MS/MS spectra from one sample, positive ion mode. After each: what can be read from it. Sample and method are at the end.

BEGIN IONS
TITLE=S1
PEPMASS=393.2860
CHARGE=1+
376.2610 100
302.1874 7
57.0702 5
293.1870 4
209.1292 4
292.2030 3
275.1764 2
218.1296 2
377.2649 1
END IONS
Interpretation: [M+NH4]+ of C21H33N3O3; best candidate, uncertain: CC(C)(C)C(=O)Nc1cc(NC(=O)C(C)(C)C)cc(NC(=O)C(C)(C)C)c1. Likely class: Benzene and substituted derivatives. Confidence 0.66. Elutes at 1.3 min. Energy setting: 35.
Assigned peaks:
57.0702 C4H9+
376.2610 C21H34N3O3+ loss of NH3
Chance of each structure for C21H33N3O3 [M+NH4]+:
CC(C)(C)C(=O)Nc1cc(NC(=O)C(C)(C)C)cc(NC(=O)C(C)(C)C)c1 66%
N-[3,5-bis(2-methylbutanoylamino)phenyl]-2-methylbutanamide, CCC(C)C(=O)Nc1cc(NC(=O)C(C)CC)cc(NC(=O)C(C)CC)c1 5%
none of these 29%

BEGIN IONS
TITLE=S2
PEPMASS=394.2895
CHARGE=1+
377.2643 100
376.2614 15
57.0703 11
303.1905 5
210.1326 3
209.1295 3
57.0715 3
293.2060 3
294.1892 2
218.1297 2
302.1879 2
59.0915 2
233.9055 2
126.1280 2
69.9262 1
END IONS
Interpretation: Ion formula probably C21H37N4O3+. What was isolated is the M+1 isotope of that ion. Elutes at 1.4 min. Energy setting: 35.

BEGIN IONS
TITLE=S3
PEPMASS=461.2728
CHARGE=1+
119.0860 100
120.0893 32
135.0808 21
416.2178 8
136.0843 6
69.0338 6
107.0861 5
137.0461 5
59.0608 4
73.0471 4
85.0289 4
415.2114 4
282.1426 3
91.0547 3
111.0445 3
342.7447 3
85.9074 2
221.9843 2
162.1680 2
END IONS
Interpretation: Formula: undetermined. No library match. Elutes at 1.3 min. Energy setting: 35.

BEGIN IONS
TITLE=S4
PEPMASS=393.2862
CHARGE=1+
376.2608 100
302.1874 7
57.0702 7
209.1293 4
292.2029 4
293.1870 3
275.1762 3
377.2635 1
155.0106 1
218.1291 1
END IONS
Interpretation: [M+NH4]+ of C21H33N3O3; a weak lead is CC(C)(C)C(=O)Nc1cc(NC(=O)C(C)(C)C)cc(NC(=O)C(C)(C)C)c1 or something close to it. Likely class: Benzene and substituted derivatives. Confidence 0.51. Elutes at 1.3 min. Energy setting: 35.
Assigned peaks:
57.0702 C4H9+
376.2608 C21H34N3O3+ loss of NH3
Chance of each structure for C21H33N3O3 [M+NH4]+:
CC(C)(C)C(=O)Nc1cc(NC(=O)C(C)(C)C)cc(NC(=O)C(C)(C)C)c1 36%
none of these 64%

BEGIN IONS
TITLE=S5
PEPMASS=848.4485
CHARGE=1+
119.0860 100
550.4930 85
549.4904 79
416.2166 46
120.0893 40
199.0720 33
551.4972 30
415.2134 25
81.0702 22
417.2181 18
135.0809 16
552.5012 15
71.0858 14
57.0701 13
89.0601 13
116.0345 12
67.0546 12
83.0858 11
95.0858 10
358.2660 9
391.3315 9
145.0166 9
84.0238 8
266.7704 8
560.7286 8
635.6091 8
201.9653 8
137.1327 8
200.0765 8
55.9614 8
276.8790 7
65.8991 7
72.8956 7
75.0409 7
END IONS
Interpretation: Formula: undetermined. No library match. Elutes at 1.2 min. Energy setting: 35.

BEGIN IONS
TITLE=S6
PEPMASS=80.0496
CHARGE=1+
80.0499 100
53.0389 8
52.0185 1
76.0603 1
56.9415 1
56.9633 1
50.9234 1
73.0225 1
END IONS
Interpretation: [M+H]+ of C5H5N; best candidate, uncertain: Pyridine, c1ccncc1. Confidence 0.61. Elutes at 1.3 min. Energy setting: 35.
Assigned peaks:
52.0185 C3H2N+ loss of C2H4
53.0389 C4H5+ loss of HCN
80.0499 C5H6N+ precursor
Chance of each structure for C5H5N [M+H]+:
Pyridine, c1ccncc1 61%
none of these 39%

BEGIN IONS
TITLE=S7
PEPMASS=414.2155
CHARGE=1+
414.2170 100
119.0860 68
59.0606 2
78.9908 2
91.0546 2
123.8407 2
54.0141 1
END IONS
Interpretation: [M+K]+ of C21H33N3O3; best candidate, uncertain: CC(C)(C)C(=O)Nc1cc(NC(=O)C(C)(C)C)cc(NC(=O)C(C)(C)C)c1. Likely class: Benzene and substituted derivatives. This ion alone may not settle the call. Confidence 0.69. Elutes at 1.3 min. Energy setting: 35.
Assigned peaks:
119.0860 C9H11+
414.2170 C21H33KN3O3+ precursor

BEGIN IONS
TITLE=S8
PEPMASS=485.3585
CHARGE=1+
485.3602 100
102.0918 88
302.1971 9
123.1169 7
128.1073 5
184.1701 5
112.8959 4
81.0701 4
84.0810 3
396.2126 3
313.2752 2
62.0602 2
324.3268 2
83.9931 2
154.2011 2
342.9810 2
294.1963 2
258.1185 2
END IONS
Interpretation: Likely CC1(C)CC(OC(=O)CCC(=O)OC2CC(C)(C)N(CCO)C(C)(C)C2)CC(C)(C)N1CCO (C26H48N2O6, [M+H]+). Likely class: Piperidines. Confidence 0.71. Elutes at 1.4 min. Energy setting: 35.
Assigned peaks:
81.0701 C6H9+
102.0918 C5H12NO+
123.1169 C9H15+
128.1073 C7H14NO+
184.1701 C11H22NO+
302.1971 C15H28NO5+
485.3602 C26H49N2O6+ precursor
Chance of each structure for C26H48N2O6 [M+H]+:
CC1(C)CC(OC(=O)CCC(=O)OC2CC(C)(C)N(CCO)C(C)(C)C2)CC(C)(C)N1CCO 71%
CCON1C(C)(C)CC(OC(=O)CCC(=O)OC2CC(C)(C)N(OCC)C(C)(C)C2)CC1(C)C 4%
none of these 25%

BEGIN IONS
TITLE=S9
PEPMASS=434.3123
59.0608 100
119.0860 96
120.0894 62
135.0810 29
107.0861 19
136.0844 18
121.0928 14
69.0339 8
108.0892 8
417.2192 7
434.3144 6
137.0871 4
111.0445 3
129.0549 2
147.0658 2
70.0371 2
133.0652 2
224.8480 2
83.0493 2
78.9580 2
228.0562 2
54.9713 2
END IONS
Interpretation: Ion formula probably C23H40N5O3+. This ion alone may not settle the call. Confidence 0.90. The spectrum may be mixed. Elutes at 1.3 min. Energy setting: 35.
Assigned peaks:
59.0608 C2H7N2+
69.0339 C4H5O+
107.0861 C8H11+
119.0860 C9H11+
135.0810 C9H11O+
434.3144 C23H40N5O3+ precursor

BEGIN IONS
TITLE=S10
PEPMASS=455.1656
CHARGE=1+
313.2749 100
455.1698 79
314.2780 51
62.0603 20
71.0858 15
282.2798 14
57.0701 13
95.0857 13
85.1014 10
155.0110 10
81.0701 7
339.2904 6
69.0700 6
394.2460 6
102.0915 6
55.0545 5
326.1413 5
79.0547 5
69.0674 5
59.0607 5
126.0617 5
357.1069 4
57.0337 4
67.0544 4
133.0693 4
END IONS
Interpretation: Formula: undetermined. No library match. Elutes at 1.3 min. Energy setting: 35.

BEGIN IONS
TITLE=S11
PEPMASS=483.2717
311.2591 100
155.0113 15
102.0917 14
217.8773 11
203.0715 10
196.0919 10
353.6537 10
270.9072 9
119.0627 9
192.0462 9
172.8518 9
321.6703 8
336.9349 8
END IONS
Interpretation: Tentatively the lipid LPG 16:1 (C22H43O9P, [M+H]+). This ion alone may not settle the call. Confidence 0.56. The spectrum may be mixed. Elutes at 1.3 min. Energy setting: 35.
Assigned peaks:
155.0113 C3H8O5P+
203.0715 C12H11O3+
311.2591 C19H35O3+

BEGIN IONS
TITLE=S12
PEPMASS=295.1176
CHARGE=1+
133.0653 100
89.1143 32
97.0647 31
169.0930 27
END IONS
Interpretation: Ion formula probably C15H19O6+. Confidence 0.61. Elutes at 1.2 min. Energy setting: 35.
Assigned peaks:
97.0647 C6H9O+
133.0653 C9H9O+

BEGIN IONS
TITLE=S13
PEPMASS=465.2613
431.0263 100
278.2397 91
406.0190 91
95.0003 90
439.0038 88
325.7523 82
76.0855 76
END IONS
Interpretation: Ion formula probably C22H42O8P+. This ion alone may not settle the call. Much of the strong signal is not assigned to this ion. Elutes at 1.3 min. Energy setting: 35.

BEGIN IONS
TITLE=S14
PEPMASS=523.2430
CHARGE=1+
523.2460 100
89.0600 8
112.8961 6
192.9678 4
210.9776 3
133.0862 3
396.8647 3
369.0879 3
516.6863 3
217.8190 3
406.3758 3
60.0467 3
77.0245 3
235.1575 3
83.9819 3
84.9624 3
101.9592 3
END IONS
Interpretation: The ion is C22H45KO9P+. This ion alone may not settle the call. Elutes at 1.3 min. Energy setting: 35.

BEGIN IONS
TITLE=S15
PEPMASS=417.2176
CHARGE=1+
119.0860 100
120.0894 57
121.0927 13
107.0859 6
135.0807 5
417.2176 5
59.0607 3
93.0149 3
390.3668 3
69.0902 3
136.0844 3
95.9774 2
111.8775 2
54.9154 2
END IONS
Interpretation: Formula candidates: C26H29N2O3+ 0.84. If right, neutral C26H28N2O3, [M+H]+. Assuming C26H29N2O3+: main product ions: 135.0807 C9H11O+, 119.0860 C9H11+, 107.0859 C8H11+. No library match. Elutes at 1.3 min. Energy setting: 35.

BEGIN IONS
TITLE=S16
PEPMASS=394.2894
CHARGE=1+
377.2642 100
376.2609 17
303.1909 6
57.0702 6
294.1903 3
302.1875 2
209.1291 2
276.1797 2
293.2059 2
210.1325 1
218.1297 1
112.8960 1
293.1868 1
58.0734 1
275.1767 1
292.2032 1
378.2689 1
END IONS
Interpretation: Ion formula probably C21H37N4O3+. What was isolated is the M+1 isotope of that ion. Elutes at 1.3 min. Energy setting: 35.

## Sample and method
Sample origin: Vibrio cholerae
Acquired on: Thermo Fusion Orbitrap
Strain: N16961 background
Method: hilic pos
Material: bacterial cells
Study: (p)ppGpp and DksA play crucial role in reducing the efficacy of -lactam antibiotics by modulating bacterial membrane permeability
